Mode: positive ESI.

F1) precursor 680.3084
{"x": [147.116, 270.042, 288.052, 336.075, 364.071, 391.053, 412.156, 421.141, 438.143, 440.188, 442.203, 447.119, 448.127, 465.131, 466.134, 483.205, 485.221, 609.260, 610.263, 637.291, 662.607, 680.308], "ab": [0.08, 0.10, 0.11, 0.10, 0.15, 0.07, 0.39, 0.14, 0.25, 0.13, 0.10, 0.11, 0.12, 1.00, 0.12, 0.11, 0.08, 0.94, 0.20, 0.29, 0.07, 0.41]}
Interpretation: Fragments with one fitting formula: 147.116 C11H15+. Elutes at 8.5 min.

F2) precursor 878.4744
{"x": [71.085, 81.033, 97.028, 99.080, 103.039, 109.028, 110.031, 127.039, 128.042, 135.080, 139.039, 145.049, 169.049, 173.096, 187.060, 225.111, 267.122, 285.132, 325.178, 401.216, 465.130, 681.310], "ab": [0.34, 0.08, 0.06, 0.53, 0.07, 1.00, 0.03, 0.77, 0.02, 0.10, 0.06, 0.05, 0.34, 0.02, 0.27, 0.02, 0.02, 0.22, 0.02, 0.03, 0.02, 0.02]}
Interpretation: Ion C42H72NO18+, likely [M+NH4]+ of C42H68O18; structure open. This scan alone may not settle the call. Elutes at 8.6 min.
Assigned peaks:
m/z 71.085 C5H11+
m/z 81.033 C5H5O+
m/z 97.028 C5H5O2+
m/z 99.080 C6H11O+
m/z 103.039 C4H7O3+
m/z 109.028 C6H5O2+
m/z 127.039 C6H7O3+
m/z 135.080 C9H11O+
m/z 139.039 C7H7O3+
m/z 145.049 C6H9O4+
m/z 169.049 C8H9O4+
m/z 187.060 C8H11O5+
m/z 285.132 C14H21O6+

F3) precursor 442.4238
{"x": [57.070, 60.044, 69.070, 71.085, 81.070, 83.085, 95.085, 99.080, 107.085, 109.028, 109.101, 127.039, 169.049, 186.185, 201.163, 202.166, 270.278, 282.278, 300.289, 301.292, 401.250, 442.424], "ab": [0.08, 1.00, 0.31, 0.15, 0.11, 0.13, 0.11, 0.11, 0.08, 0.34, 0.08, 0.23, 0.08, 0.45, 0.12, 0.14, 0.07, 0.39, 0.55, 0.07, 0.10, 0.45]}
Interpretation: A weak lead: Cer 27:0;O2, C27H55NO3, [M+H]+. Elutes at 8.6 min.
Assigned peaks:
m/z 57.070 C4H9+
m/z 60.044 C2H6NO+
m/z 69.070 C5H9+
m/z 71.085 C5H11+
m/z 81.070 C6H9+
m/z 83.085 C6H11+
m/z 95.085 C7H11+
m/z 99.080 C6H11O+
m/z 107.085 C8H11+
m/z 109.101 C8H13+
m/z 186.185 C11H24NO+
m/z 201.163 C15H21+
m/z 270.278 C17H36NO+
m/z 282.278 C18H36NO+
m/z 300.289 C18H38NO2+
m/z 442.424 C27H56NO3+ precursor

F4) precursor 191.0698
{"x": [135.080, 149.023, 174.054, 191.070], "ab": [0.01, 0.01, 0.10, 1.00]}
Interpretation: Probably not a sample metabolite as such: calcium adduct ion, CaC5H15N2O3+. Elutes at 8.6 min.

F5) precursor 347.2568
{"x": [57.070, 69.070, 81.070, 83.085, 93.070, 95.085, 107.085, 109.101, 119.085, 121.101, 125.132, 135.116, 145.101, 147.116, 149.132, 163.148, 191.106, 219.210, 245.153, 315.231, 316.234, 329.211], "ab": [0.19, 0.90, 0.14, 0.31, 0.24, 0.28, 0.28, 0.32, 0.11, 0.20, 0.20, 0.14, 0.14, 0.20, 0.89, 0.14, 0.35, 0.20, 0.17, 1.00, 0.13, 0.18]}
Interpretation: Ion C22H35O3+, likely [M+H]+ of C22H34O3; structure open. Elutes at 8.5 min.
Assigned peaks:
m/z 57.070 C4H9+
m/z 69.070 C5H9+
m/z 81.070 C6H9+
m/z 83.085 C6H11+
m/z 93.070 C7H9+
m/z 95.085 C7H11+
m/z 107.085 C8H11+
m/z 109.101 C8H13+
m/z 119.085 C9H11+
m/z 125.132 C9H17+
m/z 135.116 C10H15+
m/z 145.101 C11H13+
m/z 147.116 C11H15+
m/z 149.132 C11H17+
m/z 163.148 C12H19+
m/z 191.106 C12H15O2+
m/z 219.210 C16H27+
m/z 245.153 C16H21O2+
m/z 315.231 C21H31O2+ loss of CH4O
Possible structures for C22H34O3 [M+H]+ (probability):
Volemolide, COC12CCC3(C)C(CCC3C(C)C=CC(C)C(C)C)C1=CC(=O)O2, p=0.43
COC(=O)C1=CC(=O)CCC2(C)C1CCC2C(C)C=CC(C)C(C)C, p=0.06
Demethylincisterol A5, CC(=CC(C)C1CCC2C3=CC(=O)OC3(O)CCC21C)C(C)C(C)C, p=0.04
none of these, p=0.47

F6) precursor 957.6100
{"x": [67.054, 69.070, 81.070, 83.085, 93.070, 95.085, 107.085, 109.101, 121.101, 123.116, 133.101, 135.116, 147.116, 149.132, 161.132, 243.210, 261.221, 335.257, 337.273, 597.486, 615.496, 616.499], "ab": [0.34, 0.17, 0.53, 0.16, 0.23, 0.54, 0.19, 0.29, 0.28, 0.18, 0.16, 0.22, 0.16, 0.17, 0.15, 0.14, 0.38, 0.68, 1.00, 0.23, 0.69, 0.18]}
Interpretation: Fragments with one fitting formula: 161.132 C12H17+, 149.132 C11H17+, 147.116 C11H15+, 135.116 C10H15+, 133.101 C10H13+, 123.116 C9H15+, 109.101 C8H13+, 107.085 C8H11+, 95.085 C7H11+, 93.070 C7H9+, 83.085 C6H11+, 81.070 C6H9+, 69.070 C5H9+, 67.054 C5H7+. Elutes at 8.5 min.

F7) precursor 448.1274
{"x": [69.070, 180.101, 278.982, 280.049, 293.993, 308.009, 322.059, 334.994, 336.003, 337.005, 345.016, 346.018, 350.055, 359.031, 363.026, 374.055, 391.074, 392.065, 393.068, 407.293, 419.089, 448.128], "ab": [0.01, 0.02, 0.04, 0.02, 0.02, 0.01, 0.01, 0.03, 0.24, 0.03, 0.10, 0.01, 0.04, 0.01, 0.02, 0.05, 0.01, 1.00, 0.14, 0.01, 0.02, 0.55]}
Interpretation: Likely metal adduct ion. Elutes at 8.5 min.

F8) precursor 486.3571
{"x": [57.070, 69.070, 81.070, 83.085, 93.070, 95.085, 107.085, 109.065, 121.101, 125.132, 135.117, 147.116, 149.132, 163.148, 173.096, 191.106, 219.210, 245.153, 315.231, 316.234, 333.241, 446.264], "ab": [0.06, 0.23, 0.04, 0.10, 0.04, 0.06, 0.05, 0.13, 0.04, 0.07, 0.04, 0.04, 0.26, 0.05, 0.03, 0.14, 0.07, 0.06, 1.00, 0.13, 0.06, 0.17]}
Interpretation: Ion formula probably C30H48NO4+. This ion alone may not settle the call. Elutes at 8.5 min.
Assigned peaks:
m/z 57.070 C4H9+
m/z 69.070 C5H9+
m/z 83.085 C6H11+
m/z 93.070 C7H9+
m/z 95.085 C7H11+
m/z 107.085 C8H11+
m/z 109.065 C7H9O+
m/z 125.132 C9H17+
m/z 149.132 C11H17+
m/z 163.148 C12H19+
m/z 191.106 C12H15O2+
m/z 219.210 C16H27+
m/z 245.153 C16H21O2+
m/z 315.231 C21H31O2+
m/z 333.241 C21H33O3+

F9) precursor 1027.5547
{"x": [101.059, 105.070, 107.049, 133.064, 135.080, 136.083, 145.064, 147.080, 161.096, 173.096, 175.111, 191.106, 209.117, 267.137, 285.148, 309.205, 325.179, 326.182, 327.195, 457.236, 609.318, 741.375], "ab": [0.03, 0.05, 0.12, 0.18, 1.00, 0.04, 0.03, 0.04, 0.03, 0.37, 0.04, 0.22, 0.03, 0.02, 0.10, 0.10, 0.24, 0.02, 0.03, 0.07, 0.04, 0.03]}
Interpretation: Ion formula probably C63H79O12+. Elutes at 8.6 min.
Assigned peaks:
m/z 105.070 C8H9+
m/z 107.049 C7H7O+
m/z 133.064 C9H9O+
m/z 135.080 C9H11O+
m/z 147.080 C10H11O+
m/z 173.096 C12H13O+
m/z 191.106 C12H15O2+
m/z 285.148 C18H21O3+
m/z 309.205 C18H29O4+
m/z 325.179 C21H25O3+
m/z 457.236 C30H33O4+
m/z 609.318 C39H45O6+

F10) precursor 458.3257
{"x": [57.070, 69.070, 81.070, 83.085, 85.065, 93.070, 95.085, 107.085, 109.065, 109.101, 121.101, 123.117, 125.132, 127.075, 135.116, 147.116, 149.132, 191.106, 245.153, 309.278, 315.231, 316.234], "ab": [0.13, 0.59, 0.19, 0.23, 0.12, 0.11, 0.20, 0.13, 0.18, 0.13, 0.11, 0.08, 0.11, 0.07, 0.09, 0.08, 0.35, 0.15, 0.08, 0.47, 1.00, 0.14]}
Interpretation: [M+NH4]+ of C28H40O4; best candidate, uncertain: Jiangxienone, CC(C)C(C)C=CC(C)C1CCC2C(=CC(=O)OC3(C)CCC=CC3=O)C(=O)CCC21C. Elutes at 8.5 min.
Assigned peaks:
m/z 57.070 C4H9+
m/z 69.070 C5H9+
m/z 81.070 C6H9+
m/z 83.085 C6H11+
m/z 85.065 C5H9O+
m/z 93.070 C7H9+
m/z 95.085 C7H11+
m/z 107.085 C8H11+
m/z 109.065 C7H9O+
m/z 109.101 C8H13+
m/z 123.117 C9H15+
m/z 125.132 C9H17+
m/z 127.075 C7H11O2+
m/z 135.116 C10H15+
m/z 147.116 C11H15+
m/z 149.132 C11H17+
m/z 191.106 C12H15O2+
m/z 245.153 C16H21O2+
m/z 309.278 C20H37O2+
m/z 315.231 C21H31O2+
Possible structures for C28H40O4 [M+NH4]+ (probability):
Jiangxienone, CC(C)C(C)C=CC(C)C1CCC2C(=CC(=O)OC3(C)CCC=CC3=O)C(=O)CCC21C, p=0.59
none of these, p=0.41

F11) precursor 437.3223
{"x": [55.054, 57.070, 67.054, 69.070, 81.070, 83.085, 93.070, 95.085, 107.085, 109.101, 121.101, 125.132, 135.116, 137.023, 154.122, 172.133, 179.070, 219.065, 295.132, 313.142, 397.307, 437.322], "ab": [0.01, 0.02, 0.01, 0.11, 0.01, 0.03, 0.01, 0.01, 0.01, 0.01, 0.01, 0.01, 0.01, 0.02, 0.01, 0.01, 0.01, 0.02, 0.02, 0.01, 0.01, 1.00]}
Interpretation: Ion formula probably C24H46NaO5+. This scan alone may not settle the call. Elutes at 8.6 min.
Assigned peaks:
m/z 55.054 C4H7+
m/z 57.070 C4H9+
m/z 67.054 C5H7+
m/z 69.070 C5H9+
m/z 81.070 C6H9+
m/z 83.085 C6H11+
m/z 93.070 C7H9+
m/z 95.085 C7H11+
m/z 107.085 C8H11+
m/z 109.101 C8H13+
m/z 125.132 C9H17+
m/z 135.116 C10H15+
m/z 437.322 C24H46NaO5+ precursor

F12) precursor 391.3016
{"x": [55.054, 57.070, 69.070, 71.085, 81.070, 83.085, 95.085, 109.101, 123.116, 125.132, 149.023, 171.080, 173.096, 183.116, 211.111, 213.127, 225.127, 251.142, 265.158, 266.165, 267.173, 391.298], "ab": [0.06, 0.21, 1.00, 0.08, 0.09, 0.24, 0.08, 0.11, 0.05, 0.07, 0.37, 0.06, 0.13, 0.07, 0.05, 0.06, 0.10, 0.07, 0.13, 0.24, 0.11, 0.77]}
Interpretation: Fragments with one fitting formula: 125.132 C9H17+, 123.116 C9H15+, 109.101 C8H13+, 95.085 C7H11+, 83.085 C6H11+, 81.070 C6H9+, 71.085 C5H11+, 69.070 C5H9+, 57.070 C4H9+, 55.054 C4H7+. Elutes at 8.5 min.

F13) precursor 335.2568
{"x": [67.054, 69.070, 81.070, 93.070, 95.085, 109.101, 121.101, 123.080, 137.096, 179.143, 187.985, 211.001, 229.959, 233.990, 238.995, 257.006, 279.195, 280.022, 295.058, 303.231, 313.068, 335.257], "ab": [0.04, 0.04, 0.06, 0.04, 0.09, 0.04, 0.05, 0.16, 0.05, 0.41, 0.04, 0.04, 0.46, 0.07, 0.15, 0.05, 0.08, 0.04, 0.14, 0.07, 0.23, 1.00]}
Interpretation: Ion formula probably C21H35O3+. This ion alone may not settle the call. Elutes at 8.6 min.

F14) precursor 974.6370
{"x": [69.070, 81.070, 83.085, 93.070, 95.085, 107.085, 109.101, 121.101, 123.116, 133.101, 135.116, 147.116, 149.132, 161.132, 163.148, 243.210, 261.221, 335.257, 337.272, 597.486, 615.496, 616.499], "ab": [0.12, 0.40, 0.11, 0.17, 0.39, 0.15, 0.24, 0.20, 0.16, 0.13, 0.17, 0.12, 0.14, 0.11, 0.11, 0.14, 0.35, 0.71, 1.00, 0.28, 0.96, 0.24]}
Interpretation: Fragments with one fitting formula: 163.148 C12H19+, 161.132 C12H17+, 149.132 C11H17+, 147.116 C11H15+, 135.116 C10H15+, 133.101 C10H13+, 123.116 C9H15+, 109.101 C8H13+, 107.085 C8H11+, 95.085 C7H11+, 93.070 C7H9+, 83.085 C6H11+, 81.070 C6H9+, 69.070 C5H9+. Elutes at 8.4 min.

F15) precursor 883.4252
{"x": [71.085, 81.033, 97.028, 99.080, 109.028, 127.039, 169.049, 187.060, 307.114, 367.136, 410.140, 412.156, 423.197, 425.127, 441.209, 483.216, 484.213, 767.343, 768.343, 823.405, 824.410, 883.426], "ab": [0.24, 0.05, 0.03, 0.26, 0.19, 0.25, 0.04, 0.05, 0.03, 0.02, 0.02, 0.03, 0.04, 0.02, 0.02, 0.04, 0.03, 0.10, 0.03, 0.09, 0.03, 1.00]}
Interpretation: Ion C42H68NaO18+, likely [M+Na]+ of C42H68O18; structure open. Elutes at 8.6 min.
Assigned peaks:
m/z 71.085 C5H11+
m/z 81.033 C5H5O+
m/z 97.028 C5H5O2+
m/z 99.080 C6H11O+
m/z 109.028 C6H5O2+
m/z 127.039 C6H7O3+
m/z 169.049 C8H9O4+
m/z 187.060 C8H11O5+
m/z 307.114 C14H20NaO6+
m/z 367.136 C16H24NaO8+
m/z 423.197 C20H32NaO8+
m/z 425.127 C16H25O13+
m/z 483.216 C31H31O5+
m/z 767.343 C36H56NaO16+
m/z 823.405 C40H64NaO16+ loss of C2H4O2
m/z 883.426 C42H68NaO18+ precursor

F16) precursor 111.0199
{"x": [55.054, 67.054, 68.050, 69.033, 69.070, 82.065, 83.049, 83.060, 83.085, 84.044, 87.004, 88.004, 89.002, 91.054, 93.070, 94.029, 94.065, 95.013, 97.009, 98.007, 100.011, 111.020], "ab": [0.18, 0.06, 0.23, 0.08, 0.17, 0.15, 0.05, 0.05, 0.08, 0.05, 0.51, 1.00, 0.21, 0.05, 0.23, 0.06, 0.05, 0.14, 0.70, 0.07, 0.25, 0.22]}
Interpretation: No confident match or formula. Elutes at 8.5 min.

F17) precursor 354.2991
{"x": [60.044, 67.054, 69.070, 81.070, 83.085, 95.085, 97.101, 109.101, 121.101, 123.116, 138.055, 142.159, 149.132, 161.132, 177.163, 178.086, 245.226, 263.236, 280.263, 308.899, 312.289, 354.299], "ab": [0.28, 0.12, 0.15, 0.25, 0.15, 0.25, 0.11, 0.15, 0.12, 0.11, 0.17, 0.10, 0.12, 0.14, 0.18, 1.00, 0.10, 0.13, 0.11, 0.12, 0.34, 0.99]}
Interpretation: Ion formula probably C21H40NO3+. Elutes at 8.5 min.
Assigned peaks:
m/z 60.044 C2H6NO+
m/z 67.054 C5H7+
m/z 69.070 C5H9+
m/z 81.070 C6H9+
m/z 83.085 C6H11+
m/z 95.085 C7H11+
m/z 97.101 C7H13+
m/z 109.101 C8H13+
m/z 123.116 C9H15+
m/z 138.055 C7H8NO2+
m/z 142.159 C9H20N+
m/z 149.132 C11H17+
m/z 161.132 C12H17+
m/z 177.163 C13H21+
m/z 245.226 C18H29+
m/z 263.236 C18H31O+ loss of C3H9NO2
m/z 280.263 C18H34NO+ loss of C3H6O2
m/z 312.289 C19H38NO2+ loss of C2H2O
m/z 354.299 C21H40NO3+ precursor

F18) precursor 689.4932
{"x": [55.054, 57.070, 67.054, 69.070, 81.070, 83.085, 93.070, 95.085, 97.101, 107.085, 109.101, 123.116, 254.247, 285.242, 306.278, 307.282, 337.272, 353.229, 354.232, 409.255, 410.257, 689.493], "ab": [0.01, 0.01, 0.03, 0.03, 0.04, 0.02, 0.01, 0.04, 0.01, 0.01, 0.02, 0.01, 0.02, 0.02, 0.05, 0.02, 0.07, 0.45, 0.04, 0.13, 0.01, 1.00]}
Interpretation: Ion formula probably C39H70NaO8+. This ion alone may not settle the call. Elutes at 8.6 min.
Assigned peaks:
m/z 67.054 C5H7+
m/z 69.070 C5H9+
m/z 81.070 C6H9+
m/z 95.085 C7H11+
m/z 109.101 C8H13+
m/z 285.242 C17H33O3+
m/z 337.272 C21H37O3+
m/z 353.229 C18H34NaO5+
m/z 409.255 C21H38NaO6+
m/z 689.493 C39H70NaO8+ precursor

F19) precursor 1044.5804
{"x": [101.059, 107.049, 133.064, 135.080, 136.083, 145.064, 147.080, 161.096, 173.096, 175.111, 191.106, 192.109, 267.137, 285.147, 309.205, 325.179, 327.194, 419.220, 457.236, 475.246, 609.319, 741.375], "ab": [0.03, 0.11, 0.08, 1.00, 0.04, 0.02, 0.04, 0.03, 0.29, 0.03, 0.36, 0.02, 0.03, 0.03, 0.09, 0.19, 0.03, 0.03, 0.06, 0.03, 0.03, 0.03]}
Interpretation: Ion C63H82NO12+, likely [M+NH4]+ of C63H78O12; structure open. Elutes at 8.6 min.
Assigned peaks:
m/z 107.049 C7H7O+
m/z 133.064 C9H9O+
m/z 135.080 C9H11O+
m/z 147.080 C10H11O+
m/z 173.096 C12H13O+
m/z 191.106 C12H15O2+
m/z 309.205 C18H29O4+
m/z 325.179 C21H25O3+
m/z 457.236 C30H33O4+

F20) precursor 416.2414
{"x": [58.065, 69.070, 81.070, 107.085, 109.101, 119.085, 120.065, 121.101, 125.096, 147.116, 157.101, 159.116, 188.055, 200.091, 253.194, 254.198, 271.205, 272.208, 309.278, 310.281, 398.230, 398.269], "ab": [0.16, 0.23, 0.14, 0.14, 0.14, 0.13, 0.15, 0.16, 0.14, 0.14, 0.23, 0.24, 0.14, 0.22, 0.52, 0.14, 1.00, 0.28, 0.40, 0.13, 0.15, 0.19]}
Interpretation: Ion C24H34NO5+, likely [M+H]+ of C24H33NO5; structure open. Elutes at 8.6 min.
Assigned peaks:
m/z 58.065 C3H8N+
m/z 69.070 C5H9+
m/z 81.070 C6H9+
m/z 107.085 C8H11+
m/z 109.101 C8H13+
m/z 119.085 C9H11+
m/z 120.065 C4H10NO3+
m/z 125.096 C8H13O+
m/z 147.116 C11H15+
m/z 157.101 C12H13+
m/z 159.116 C12H15+
m/z 188.055 C7H10NO5+
m/z 200.091 C9H14NO4+
m/z 253.194 C19H25+
m/z 271.205 C19H27O+

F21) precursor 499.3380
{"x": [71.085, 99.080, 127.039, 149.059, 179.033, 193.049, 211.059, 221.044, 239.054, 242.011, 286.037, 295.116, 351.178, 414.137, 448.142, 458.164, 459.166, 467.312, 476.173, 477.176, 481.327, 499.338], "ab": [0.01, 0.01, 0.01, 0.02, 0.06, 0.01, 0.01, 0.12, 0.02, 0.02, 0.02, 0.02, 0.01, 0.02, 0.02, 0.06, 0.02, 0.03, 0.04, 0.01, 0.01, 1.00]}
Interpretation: Ion formula probably C29H48NaO5+. This scan alone may not settle the call. Elutes at 8.6 min.

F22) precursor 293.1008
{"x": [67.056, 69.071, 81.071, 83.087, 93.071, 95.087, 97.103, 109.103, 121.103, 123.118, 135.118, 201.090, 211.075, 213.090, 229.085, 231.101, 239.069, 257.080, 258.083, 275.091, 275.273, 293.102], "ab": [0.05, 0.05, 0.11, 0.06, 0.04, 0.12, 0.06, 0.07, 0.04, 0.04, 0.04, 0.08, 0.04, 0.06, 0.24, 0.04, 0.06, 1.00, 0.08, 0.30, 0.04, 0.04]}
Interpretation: [M+H]+ of C15H16O6, probably Altenuene, COc1cc(O)c2c(c1)C1=CC(O)C(O)CC1(C)OC2=O. Elutes at 8.6 min.
Assigned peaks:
m/z 201.090 C13H13O2+ loss of C2H4O4
m/z 211.075 C14H11O2+ loss of CH6O4
m/z 213.090 C14H13O2+ loss of CH4O4
m/z 229.085 C14H13O3+ loss of CH2O2 + H2O
m/z 231.101 C14H15O3+ loss of CH2O3
m/z 239.069 C15H11O3+ loss of 3 H2O
m/z 257.080 C15H13O4+ loss of 2 H2O
m/z 275.091 C15H15O5+ loss of H2O
m/z 293.102 C15H17O6+ precursor
Possible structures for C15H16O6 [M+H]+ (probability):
Altenuene, COc1cc(O)c2c(c1)C1=CC(O)C(O)CC1(C)OC2=O, p=0.90
none of these, p=0.10

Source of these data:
Source: Alternaria
Acquired on: Q Exactive
Preparation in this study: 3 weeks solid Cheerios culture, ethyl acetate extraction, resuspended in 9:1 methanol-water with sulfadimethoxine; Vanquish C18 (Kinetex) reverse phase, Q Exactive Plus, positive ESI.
Time: 3 weeks
Material: fungal culture extract
Method: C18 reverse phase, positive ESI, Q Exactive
Extract: ethyl acetate
Study: Chemical and Genetic Fungal Diversity
Keywords: LCMS, ALTERNARIA
